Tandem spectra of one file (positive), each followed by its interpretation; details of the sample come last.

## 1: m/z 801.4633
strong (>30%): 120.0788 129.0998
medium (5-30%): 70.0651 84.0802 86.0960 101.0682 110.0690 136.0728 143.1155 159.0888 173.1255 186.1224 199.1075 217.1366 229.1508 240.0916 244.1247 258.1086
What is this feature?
By mass alone: 86.0960 C5H12N+, 84.0802 C5H10N+, 70.0651 C4H8N+. Commonly read as 84.0802 (lysine or pipecolate immonium), though other structures fit. No confident formula. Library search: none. RT 250 s.

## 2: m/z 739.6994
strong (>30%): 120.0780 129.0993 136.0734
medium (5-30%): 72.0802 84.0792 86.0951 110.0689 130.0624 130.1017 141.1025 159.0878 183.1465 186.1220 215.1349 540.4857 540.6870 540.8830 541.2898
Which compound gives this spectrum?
By mass alone: 86.0951 C5H12N+, 84.0792 C5H10N+, 72.0802 C4H10N+. Commonly read as 86.0951 (leucine or isoleucine immonium), 84.0792 (lysine or pipecolate immonium), though other structures fit. No confident formula. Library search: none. RT 252 s.

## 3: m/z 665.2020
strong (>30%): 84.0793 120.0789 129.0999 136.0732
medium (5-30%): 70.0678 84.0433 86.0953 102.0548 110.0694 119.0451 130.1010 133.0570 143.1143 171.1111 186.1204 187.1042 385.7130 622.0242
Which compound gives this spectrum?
By mass alone: 102.0548 C4H8NO2+, 86.0953 C5H12N+, 84.0793 C5H10N+. Commonly read as 86.0953 (leucine or isoleucine immonium), 84.0793 (lysine or pipecolate immonium), though other structures fit. No confident formula. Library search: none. RT 261 s.

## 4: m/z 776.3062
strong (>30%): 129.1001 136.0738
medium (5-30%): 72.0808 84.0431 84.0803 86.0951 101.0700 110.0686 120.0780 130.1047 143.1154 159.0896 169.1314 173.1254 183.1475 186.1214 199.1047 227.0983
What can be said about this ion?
By mass alone: 101.0700 C4H9N2O+, 86.0951 C5H12N+, 84.0803 C5H10N+, 72.0808 C4H10N+. Commonly read as 86.0951 (leucine or isoleucine immonium), 84.0803 (lysine or pipecolate immonium), though other structures fit. No confident formula. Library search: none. RT 247 s.

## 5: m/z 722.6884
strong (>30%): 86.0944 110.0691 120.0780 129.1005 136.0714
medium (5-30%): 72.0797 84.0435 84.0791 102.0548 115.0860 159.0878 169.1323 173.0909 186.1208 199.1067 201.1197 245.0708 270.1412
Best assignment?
By mass alone: 115.0860 C5H11N2O+, 102.0548 C4H8NO2+, 86.0944 C5H12N+, 84.0791 C5H10N+, 72.0797 C4H10N+. Commonly read as 86.0944 (leucine or isoleucine immonium), 84.0791 (lysine or pipecolate immonium), though other structures fit. No confident formula. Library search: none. RT 249 s.

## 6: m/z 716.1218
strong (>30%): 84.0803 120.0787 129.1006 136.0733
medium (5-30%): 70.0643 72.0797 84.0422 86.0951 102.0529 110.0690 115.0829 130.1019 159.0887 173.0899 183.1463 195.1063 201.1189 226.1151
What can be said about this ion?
By mass alone: 102.0529 C4H8NO2+, 86.0951 C5H12N+, 84.0803 C5H10N+, 72.0797 C4H10N+, 70.0643 C4H8N+. Commonly read as 86.0951 (leucine or isoleucine immonium), 84.0803 (lysine or pipecolate immonium), though other structures fit. No confident formula. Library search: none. RT 249 s.

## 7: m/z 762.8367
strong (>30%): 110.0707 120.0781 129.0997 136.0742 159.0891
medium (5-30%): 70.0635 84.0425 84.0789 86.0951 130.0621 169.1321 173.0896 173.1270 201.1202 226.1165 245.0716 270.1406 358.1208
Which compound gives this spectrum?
By mass alone: 86.0951 C5H12N+, 84.0789 C5H10N+, 70.0635 C4H8N+. Commonly read as 86.0951 (leucine or isoleucine immonium), 84.0789 (lysine or pipecolate immonium), though other structures fit. No confident formula. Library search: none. RT 249 s.

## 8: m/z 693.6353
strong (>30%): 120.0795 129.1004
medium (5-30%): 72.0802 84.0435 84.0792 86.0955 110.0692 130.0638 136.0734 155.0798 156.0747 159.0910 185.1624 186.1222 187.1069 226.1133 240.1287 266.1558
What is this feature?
By mass alone: 86.0955 C5H12N+, 84.0792 C5H10N+, 72.0802 C4H10N+. Commonly read as 84.0792 (lysine or pipecolate immonium), though other structures fit. No confident formula. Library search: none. RT 237 s.

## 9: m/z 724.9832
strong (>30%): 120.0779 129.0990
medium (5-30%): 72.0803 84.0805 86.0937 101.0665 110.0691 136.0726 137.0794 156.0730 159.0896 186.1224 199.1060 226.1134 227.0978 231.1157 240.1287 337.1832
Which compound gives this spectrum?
By mass alone: 84.0805 C5H10N+, 72.0803 C4H10N+. Commonly read as 84.0805 (lysine or pipecolate immonium), though other structures fit. No confident formula. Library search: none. RT 238 s.

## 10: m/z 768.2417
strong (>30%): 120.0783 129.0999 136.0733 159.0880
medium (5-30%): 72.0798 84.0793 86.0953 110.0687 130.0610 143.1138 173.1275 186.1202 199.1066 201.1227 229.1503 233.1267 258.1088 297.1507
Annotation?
By mass alone: 86.0953 C5H12N+, 84.0793 C5H10N+, 72.0798 C4H10N+. Commonly read as 86.0953 (leucine or isoleucine immonium), 84.0793 (lysine or pipecolate immonium), though other structures fit. No confident formula. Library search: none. RT 250 s.

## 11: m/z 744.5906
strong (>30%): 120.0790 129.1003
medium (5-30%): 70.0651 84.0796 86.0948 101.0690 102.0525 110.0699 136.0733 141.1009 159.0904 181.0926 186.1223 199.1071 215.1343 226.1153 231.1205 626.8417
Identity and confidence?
By mass alone: 101.0690 C4H9N2O+, 86.0948 C5H12N+, 84.0796 C5H10N+, 70.0651 C4H8N+. Commonly read as 86.0948 (leucine or isoleucine immonium), 84.0796 (lysine or pipecolate immonium), though other structures fit. No confident formula. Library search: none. RT 260 s.

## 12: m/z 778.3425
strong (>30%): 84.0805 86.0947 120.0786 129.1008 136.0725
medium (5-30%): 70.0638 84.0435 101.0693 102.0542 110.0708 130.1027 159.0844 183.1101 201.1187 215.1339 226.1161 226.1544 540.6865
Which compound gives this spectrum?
By mass alone: 102.0542 C4H8NO2+, 101.0693 C4H9N2O+, 86.0947 C5H12N+, 84.0805 C5H10N+, 70.0638 C4H8N+. Commonly read as 86.0947 (leucine or isoleucine immonium), 84.0805 (lysine or pipecolate immonium), though other structures fit. No confident formula. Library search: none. RT 257 s.

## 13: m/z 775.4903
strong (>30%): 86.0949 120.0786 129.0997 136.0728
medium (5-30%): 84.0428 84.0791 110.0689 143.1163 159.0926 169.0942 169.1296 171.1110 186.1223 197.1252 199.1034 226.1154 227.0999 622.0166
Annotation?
By mass alone: 86.0949 C5H12N+, 84.0791 C5H10N+. Commonly read as 86.0949 (leucine or isoleucine immonium), 84.0791 (lysine or pipecolate immonium), though other structures fit. No confident formula. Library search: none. RT 248 s.

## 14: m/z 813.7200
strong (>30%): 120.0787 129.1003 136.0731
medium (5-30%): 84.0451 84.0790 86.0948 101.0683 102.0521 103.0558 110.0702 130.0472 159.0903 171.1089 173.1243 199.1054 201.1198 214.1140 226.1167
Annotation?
By mass alone: 86.0948 C5H12N+, 84.0790 C5H10N+, 84.0451 C4H6NO+. Commonly read as 86.0948 (leucine or isoleucine immonium), 84.0790 (lysine or pipecolate immonium), though other structures fit. No confident formula. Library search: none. RT 256 s.

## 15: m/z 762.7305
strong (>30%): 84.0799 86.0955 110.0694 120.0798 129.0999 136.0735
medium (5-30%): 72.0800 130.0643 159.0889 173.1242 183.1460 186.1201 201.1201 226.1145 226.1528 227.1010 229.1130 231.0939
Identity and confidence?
By mass alone: 86.0955 C5H12N+, 84.0799 C5H10N+, 72.0800 C4H10N+. Commonly read as 86.0955 (leucine or isoleucine immonium), 84.0799 (lysine or pipecolate immonium), though other structures fit. No confident formula. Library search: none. RT 251 s.

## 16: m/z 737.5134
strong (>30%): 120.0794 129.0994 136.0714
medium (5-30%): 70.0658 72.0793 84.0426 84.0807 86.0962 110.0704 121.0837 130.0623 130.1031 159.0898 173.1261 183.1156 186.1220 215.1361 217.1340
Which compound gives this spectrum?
By mass alone: 86.0962 C5H12N+, 84.0807 C5H10N+, 72.0793 C4H10N+, 70.0658 C4H8N+. Commonly read as 86.0962 (leucine or isoleucine immonium), 84.0807 (lysine or pipecolate immonium), though other structures fit. No confident formula. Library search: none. RT 251 s.

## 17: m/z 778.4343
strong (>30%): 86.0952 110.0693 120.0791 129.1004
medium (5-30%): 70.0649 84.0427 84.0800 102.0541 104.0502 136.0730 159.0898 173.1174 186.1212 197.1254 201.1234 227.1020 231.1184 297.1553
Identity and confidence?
By mass alone: 102.0541 C4H8NO2+, 86.0952 C5H12N+, 84.0800 C5H10N+, 70.0649 C4H8N+. Commonly read as 86.0952 (leucine or isoleucine immonium), 84.0800 (lysine or pipecolate immonium), though other structures fit. No confident formula. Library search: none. RT 256 s.

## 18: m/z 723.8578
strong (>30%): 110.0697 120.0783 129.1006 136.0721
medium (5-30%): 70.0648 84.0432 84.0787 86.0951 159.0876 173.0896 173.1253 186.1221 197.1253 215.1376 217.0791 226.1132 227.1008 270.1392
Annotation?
By mass alone: 86.0951 C5H12N+, 84.0787 C5H10N+, 70.0648 C4H8N+. Commonly read as 86.0951 (leucine or isoleucine immonium), 84.0787 (lysine or pipecolate immonium), though other structures fit. No confident formula. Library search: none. RT 248 s.

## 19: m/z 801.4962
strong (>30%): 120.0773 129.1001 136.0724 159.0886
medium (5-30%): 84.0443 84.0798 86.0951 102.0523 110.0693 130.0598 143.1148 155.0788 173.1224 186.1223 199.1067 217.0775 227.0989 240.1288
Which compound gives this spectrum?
By mass alone: 86.0951 C5H12N+, 84.0798 C5H10N+. Commonly read as 86.0951 (leucine or isoleucine immonium), 84.0798 (lysine or pipecolate immonium), though other structures fit. No confident formula. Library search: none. RT 254 s.

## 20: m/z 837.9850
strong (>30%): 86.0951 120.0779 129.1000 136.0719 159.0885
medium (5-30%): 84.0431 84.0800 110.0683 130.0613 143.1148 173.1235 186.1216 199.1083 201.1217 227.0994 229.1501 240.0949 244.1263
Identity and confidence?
By mass alone: 86.0951 C5H12N+, 84.0800 C5H10N+. Commonly read as 86.0951 (leucine or isoleucine immonium), 84.0800 (lysine or pipecolate immonium), though other structures fit. No confident formula. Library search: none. RT 252 s.

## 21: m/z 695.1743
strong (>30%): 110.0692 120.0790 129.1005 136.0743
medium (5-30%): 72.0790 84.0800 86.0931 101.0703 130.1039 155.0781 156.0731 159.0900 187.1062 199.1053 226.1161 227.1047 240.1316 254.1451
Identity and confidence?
By mass alone: 101.0703 C4H9N2O+, 84.0800 C5H10N+, 72.0790 C4H10N+. Commonly read as 84.0800 (lysine or pipecolate immonium), though other structures fit. No confident formula. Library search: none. RT 237 s.

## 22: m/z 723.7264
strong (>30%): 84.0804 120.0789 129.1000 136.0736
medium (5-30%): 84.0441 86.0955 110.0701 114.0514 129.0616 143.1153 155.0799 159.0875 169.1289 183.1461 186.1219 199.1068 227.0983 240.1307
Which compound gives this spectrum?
By mass alone: 86.0955 C5H12N+, 84.0804 C5H10N+. Commonly read as 86.0955 (leucine or isoleucine immonium), 84.0804 (lysine or pipecolate immonium), though other structures fit. No confident formula. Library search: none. RT 246 s.

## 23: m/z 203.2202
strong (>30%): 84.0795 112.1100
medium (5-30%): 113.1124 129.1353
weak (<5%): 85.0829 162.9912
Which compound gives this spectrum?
[M+H]+ of C10H26N4, probably Spermine, NCCCNCCCCNCCCN. Much of the strong signal is not assigned to this ion. RT 14 s.

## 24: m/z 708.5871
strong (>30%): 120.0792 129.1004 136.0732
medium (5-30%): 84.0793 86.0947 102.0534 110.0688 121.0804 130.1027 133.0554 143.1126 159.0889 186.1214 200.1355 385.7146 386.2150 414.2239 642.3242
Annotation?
By mass alone: 102.0534 C4H8NO2+, 86.0947 C5H12N+, 84.0793 C5H10N+. Commonly read as 86.0947 (leucine or isoleucine immonium), 84.0793 (lysine or pipecolate immonium), though other structures fit. No confident formula. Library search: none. RT 261 s.

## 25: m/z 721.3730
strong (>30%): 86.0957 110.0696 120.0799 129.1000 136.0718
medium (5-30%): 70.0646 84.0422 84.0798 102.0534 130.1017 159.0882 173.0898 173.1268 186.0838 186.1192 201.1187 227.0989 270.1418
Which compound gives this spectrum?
By mass alone: 102.0534 C4H8NO2+, 86.0957 C5H12N+, 84.0798 C5H10N+, 70.0646 C4H8N+. Commonly read as 86.0957 (leucine or isoleucine immonium), 84.0798 (lysine or pipecolate immonium), though other structures fit. No confident formula. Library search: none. RT 247 s.

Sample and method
Species: Homo sapiens
MS platform: impact
Clinical group: inflammatory bowel disease
Material: intestinal biopsy
MassIVE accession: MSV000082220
